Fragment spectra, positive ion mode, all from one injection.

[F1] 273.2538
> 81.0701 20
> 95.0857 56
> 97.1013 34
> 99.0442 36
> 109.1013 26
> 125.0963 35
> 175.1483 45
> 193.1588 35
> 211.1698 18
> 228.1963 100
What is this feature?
Ranked ion formulas (unconfirmed): C15H33N2O2+, score 0.26. Losses from the precursor: C2H7N to 228.1963. By mass alone: 109.1013 C8H13+, 97.1013 C7H13+, 95.0857 C7H11+, 81.0701 C6H9+. Eluted at 502 s.

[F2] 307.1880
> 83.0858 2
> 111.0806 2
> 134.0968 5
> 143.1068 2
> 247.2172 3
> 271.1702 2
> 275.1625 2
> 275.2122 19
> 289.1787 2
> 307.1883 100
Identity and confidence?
Best ion formula, uncertain: C16H28NaO4+. A better scan would help confirm this. Eluted at 487 s.

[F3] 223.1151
> 95.0856 14 "C7H11+"
> 137.0963 13 "C9H13O+"
> 149.0235 52
> 151.0577 16 "C9H11S+"
> 163.0578 100 "C10H11S+"
> 172.1248 41 "C13H16+•"
> 177.0735 62 "C11H13S+"
> 205.1047 19 "C13H17S+"
> 205.1591 21
> 223.1152 75 "C13H19OS+ precursor"
Best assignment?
Composition C13H19OS+; not identified further. A better scan would help confirm this. (p = 0.95). Eluted at 486 s.

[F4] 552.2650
> 87.0443 31 "C4H7O2+"
> 89.0597 11 "C4H9O2+"
> 133.0862 7 "C6H13O3+"
> 155.0705 100 "C8H11O3+"
> 173.0816 24 "C8H13O4+"
> 191.0920 19 "C8H15O5+"
> 241.1082 22 "C12H17O5+"
> 259.1175 29 "C12H19O6+"
> 277.1290 8 "C12H21O7+"
> 345.1547 13 "C16H25O8+"
Identity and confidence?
[M+NH4]+ of C24H38O13, probably CC(O)CC(=O)OC(C)CC(=O)OC(C)CC(=O)OC(C)CC(=O)OC(C)CC(=O)OC(C)CC(=O)O. Likely class: Carboxylic acids and derivatives. (p = 0.75). Eluted at 494 s.
Ranked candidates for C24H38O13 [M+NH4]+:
  CC(O)CC(=O)OC(C)CC(=O)OC(C)CC(=O)OC(C)CC(=O)OC(C)CC(=O)OC(C)CC(=O)O, p=0.75
  other, p=0.25

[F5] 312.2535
> 119.0857 13 "C9H11+"
> 173.1332 5
> 189.1639 17
> 191.1431 5
> 203.1798 6 "C15H23+"
> 207.1745 16 "C14H23O+"
> 213.1640 7 "C16H21+"
> 231.1746 30 "C16H23O+"
> 249.1852 100 "C16H25O2+"
> 267.1957 28 "C16H27O3+"
Identity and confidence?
C18H34NO3+; most likely C18H30O3 as [M+NH4]+. No structure assigned. (p = 0.88). Eluted at 497 s.

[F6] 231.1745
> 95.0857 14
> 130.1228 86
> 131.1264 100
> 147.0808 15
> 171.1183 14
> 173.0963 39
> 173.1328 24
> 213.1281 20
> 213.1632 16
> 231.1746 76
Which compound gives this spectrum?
Composition C16H23O+; not identified further. Eluted at 498 s.

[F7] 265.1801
> 107.0854 22 "C8H11+"
> 121.1011 21 "C9H13+"
> 145.1011 22 "C11H13+"
> 147.1170 23 "C11H15+"
> 173.1325 25 "C13H17+"
> 192.1383 84
> 205.1583 24 "C14H21O+"
> 233.1531 29 "C15H21O2+"
> 247.1701 43 "C16H23O2+"
> 265.1786 100 "C16H25O3+ precursor"
What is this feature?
Composition C16H25O3+; not identified further. (p = 1.00). Eluted at 505 s.

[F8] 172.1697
> 116.1070 18 "C6H14NO+"
> 130.1591 19 "C8H20N+"
> 172.1697 100 "C10H22NO+ precursor"
Which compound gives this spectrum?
C10H22NO+; most likely C10H21NO as [M+H]+. No structure assigned. Likely class: Carboxylic acids and derivatives. (p = 0.99). Eluted at 508 s.
Ranked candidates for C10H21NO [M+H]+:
  N,N-Dibutylacetamide, CCCCN(CCCC)C(C)=O, p=0.39
  other, p=0.61

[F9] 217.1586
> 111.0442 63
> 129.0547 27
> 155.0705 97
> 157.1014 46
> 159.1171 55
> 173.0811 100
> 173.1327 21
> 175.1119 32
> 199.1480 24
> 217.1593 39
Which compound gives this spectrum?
Composition C15H21O+; not identified further. Eluted at 487 s.

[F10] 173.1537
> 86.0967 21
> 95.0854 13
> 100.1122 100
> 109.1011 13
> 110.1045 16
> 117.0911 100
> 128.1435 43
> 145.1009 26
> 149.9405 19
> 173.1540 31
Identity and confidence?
Losses from the precursor: C4H8 to 117.0911. By mass alone: 128.1435 C8H18N+, 117.0911 C6H13O2+, 100.1122 C6H14N+. Eluted at 493 s.

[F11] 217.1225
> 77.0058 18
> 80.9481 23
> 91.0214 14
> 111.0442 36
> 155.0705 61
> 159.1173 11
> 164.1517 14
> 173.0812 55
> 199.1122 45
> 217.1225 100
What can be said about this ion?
Composition C14H17O2+; not identified further. Eluted at 517 s.

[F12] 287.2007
> 85.0650 16 "C5H9O+"
> 95.0856 28 "C7H11+"
> 109.1011 20 "C8H13+"
> 157.1012 17 "C12H13+"
> 161.0962 33 "C11H13O+"
> 242.2117 37
> 243.1954 47
> 245.1891 17
> 269.1552 16
> 287.2015 100 "C19H27O2+ precursor"
Identity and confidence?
Composition C19H27O2+; not identified further. (p = 0.99). Eluted at 513 s.

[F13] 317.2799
> 109.1013 9 "C8H13+"
> 155.1068 13 "C9H15O2+"
> 172.1334 100 "C9H18NO2+"
> 173.1174 22 "C9H17O3+"
> 294.1012 4
Best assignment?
Best ion formula, uncertain: C17H37N2O3+. This ion alone may not settle the call. (p = 0.59). Eluted at 488 s.

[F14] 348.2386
> 93.0701 7 "C7H9+"
> 95.0492 7 "C6H7O+"
> 99.0441 38 "C5H7O2+"
> 109.1011 7 "C8H13+"
> 111.0444 7 "C6H7O2+"
> 113.0598 100 "C6H9O2+"
> 115.0755 40 "C6H11O2+"
> 127.0754 11 "C7H11O2+"
> 313.1813 15
> 331.1928 17
Which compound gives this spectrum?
Best ion formula, uncertain: C17H34NO6+. This ion alone may not settle the call. (p = 0.77). Eluted at 524 s.

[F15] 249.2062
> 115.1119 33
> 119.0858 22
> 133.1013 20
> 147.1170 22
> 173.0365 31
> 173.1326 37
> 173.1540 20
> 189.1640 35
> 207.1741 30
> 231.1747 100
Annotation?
Best ion formula, uncertain: C13H29O4+. A better scan would help confirm this. Eluted at 511 s.

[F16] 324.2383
> 95.0856 49 "C7H11+"
> 103.0391 15 "C4H7O3+"
> 103.0755 32 "C5H11O2+"
> 123.0805 17 "C8H11O+"
> 141.0912 15 "C8H13O2+"
> 167.1068 24 "C10H15O2+"
> 185.1174 100
> 199.1330 58
> 229.1436 23 "C12H21O4+"
> 243.1591 17 "C13H23O4+"
Which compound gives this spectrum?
C15H34NO6+; most likely C15H30O6 as [M+NH4]+. No structure assigned. (p = 0.90). Eluted at 508 s.

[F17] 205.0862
> 115.0544 83 "C9H7+"
> 117.0700 6 "C9H9+"
> 129.0700 9 "C10H9+"
> 131.0856 8 "C10H11+"
> 143.0493 10 "C10H7O+"
> 145.0649 15 "C10H9O+"
> 145.1014 5
> 147.0806 83 "C10H11O+"
> 173.0599 7 "C11H9O2+"
> 187.1119 100
Annotation?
Composition C12H13O3+; not identified further. (p = 1.00). Eluted at 525 s.

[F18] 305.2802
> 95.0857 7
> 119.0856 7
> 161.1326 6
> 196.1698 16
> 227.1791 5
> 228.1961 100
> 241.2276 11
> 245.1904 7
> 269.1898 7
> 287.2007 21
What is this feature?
Ranked ion formulas (unconfirmed): C16H37N2O3+, score 0.15. By mass alone: 95.0857 C7H11+. Eluted at 522 s.

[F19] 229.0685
> 81.0702 5 "C6H9+"
> 95.0857 15
> 96.0889 6
> 141.0912 5
> 169.1010 6 "C13H13+"
> 176.1518 8
> 185.1177 12
> 194.1618 5
> 212.0657 100 "C14H12S+•"
> 229.0684 80 "C14H13OS+ precursor"
What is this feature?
Best ion formula, uncertain: C14H13OS+. (p = 0.65). Eluted at 506 s.

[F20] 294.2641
> 115.1118 72 "C7H15O+"
> 117.0911 20 "C6H13O2+"
> 157.0499 9
> 171.1380 45
> 173.1538 90
> 201.0677 8
> 245.0944 8
> 249.2063 100 "C13H29O4+"
> 261.9727 31
> 277.1441 9
Which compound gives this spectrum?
C15H36NO4+; most likely C15H32O4 as [M+NH4]+. No structure assigned. (p = 0.87). Eluted at 495 s.
Ranked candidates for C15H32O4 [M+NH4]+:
  1-[2-[2-(2-ethoxypropoxy)propoxy]propoxy]butane, CCCCOCC(C)OCC(C)OCC(C)OCC, p=0.11
  other, p=0.89

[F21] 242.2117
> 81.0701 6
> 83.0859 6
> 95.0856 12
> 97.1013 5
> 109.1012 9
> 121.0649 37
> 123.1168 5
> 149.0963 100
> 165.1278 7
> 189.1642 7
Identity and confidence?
Composition C14H28NO2+; not identified further. Some main peaks are unassigned, so the spectrum may be mixed. Eluted at 514 s.

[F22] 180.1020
> 108.0811 4 "C7H10N+"
> 120.0447 5 "C7H6NO+"
> 137.0473 24 "C7H7NO2+•"
> 152.0708 81 "C8H10NO2+"
> 165.0788 18 "C9H11NO2+•"
> 180.1021 100 "C10H14NO2+ precursor"
What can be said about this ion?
[M+H]+ of C10H13NO2; best candidate, uncertain: ethyl 4-(methylamino)benzoate, CCOC(=O)c1ccc(NC)cc1. Likely class: Benzene and substituted derivatives. (p = 0.54). Eluted at 496 s.
Ranked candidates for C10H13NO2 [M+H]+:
  ethyl 4-(methylamino)benzoate, CCOC(=O)c1ccc(NC)cc1, p=0.54
  other, p=0.46

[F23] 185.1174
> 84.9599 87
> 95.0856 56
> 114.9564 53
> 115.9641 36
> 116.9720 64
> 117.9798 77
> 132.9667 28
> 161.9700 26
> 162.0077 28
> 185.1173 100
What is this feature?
Best ion formula, uncertain: C10H17O3+. A better scan would help confirm this. Some main peaks are unassigned, so the spectrum may be mixed. Eluted at 507 s.

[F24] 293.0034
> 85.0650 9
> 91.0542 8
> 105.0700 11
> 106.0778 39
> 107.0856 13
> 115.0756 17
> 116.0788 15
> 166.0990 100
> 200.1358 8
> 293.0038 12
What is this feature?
By mass alone: 91.0542 C7H7+, 85.0650 C5H9O+. Eluted at 500 s.

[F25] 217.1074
> 80.9481 47
> 83.0493 16 "C5H7O+"
> 111.0442 53 "C6H7O2+"
> 129.0548 18 "C6H9O3+"
> 155.0705 100 "C8H11O3+"
> 157.1015 23
> 171.1171 14
> 173.0810 86 "C8H13O4+"
> 199.1122 28
> 217.1071 60 "C10H17O5+ precursor"
Annotation?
C10H17O5+; most likely C10H16O5 as [M+H]+. No structure assigned. (p = 0.74). Eluted at 504 s.
Ranked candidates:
  Lactone G (AA-DEG), O=C1CCCCC(=O)OCCOCCO1 as [M+H]+, p=0.29
  bis(2-hydroxyethyl) hexanedioate, O=C(CCCCC(=O)OCCO)OCCO as [M+H-H2O]+, p=0.05
  other, p=0.66

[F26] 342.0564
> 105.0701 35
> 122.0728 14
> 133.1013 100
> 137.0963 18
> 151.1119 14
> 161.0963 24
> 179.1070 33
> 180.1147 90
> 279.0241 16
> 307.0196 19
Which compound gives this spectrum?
Ranked ion formulas (unconfirmed): C15H17ClNO4S+, score 0.36. Losses from the precursor: H2O + NH3 to 307.0196. By mass alone: 137.0963 C9H13O+, 133.1013 C10H13+, 105.0701 C8H9+. Eluted at 491 s.

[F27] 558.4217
> 97.0649 3
> 99.0805 4
> 115.0755 16 "C6H11O2+"
> 117.0912 100 "C6H13O2+"
> 175.1329 44 "C9H19O3+"
> 233.1748 19 "C12H25O4+"
> 291.2152 4
> 541.3885 3
Identity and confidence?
[M+NH4]+ of C27H56O10; best candidate, uncertain: PPG (9), CC(O)COC(C)COC(C)COC(C)COC(C)COC(C)COC(C)COC(C)COC(C)CO. Likely class: Organooxygen compounds. (p = 0.67). Eluted at 514 s.
Ranked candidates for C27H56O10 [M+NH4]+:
  PPG (9), CC(O)COC(C)COC(C)COC(C)COC(C)COC(C)COC(C)COC(C)COC(C)CO, p=0.67
  other, p=0.33

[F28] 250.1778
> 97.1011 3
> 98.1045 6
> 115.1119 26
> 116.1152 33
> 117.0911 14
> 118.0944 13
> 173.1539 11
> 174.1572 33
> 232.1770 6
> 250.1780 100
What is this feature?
Composition C13H25NNaO2+; not identified further. This ion alone may not settle the call. Eluted at 494 s.

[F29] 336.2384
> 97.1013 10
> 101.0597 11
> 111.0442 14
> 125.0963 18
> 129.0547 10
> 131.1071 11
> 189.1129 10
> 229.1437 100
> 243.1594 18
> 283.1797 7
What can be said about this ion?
C16H34NO6+; most likely C16H30O6 as [M+NH4]+. No structure assigned. Some main peaks are unassigned, so the spectrum may be mixed. Eluted at 518 s.

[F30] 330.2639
> 109.0648 26 "C7H9O+"
> 127.0755 27 "C7H11O2+"
> 157.1013 28 "C12H13+"
> 159.1171 100 "C12H15+"
> 173.1328 53 "C13H17+"
> 199.1483 64 "C15H19+"
> 217.1589 77 "C15H21O+"
> 235.1696 83 "C15H23O2+"
> 253.1803 45 "C15H25O3+"
> 281.1752 52
What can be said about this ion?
C18H36NO4+; most likely C18H32O4 as [M+NH4]+. No structure assigned. (p = 0.88). Eluted at 487 s.

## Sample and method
Source given for the study: environmental samples
Acquired on: Q Exactive
Run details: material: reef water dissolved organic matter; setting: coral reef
Study: Moorea2021 Diel PearlJam Recharge
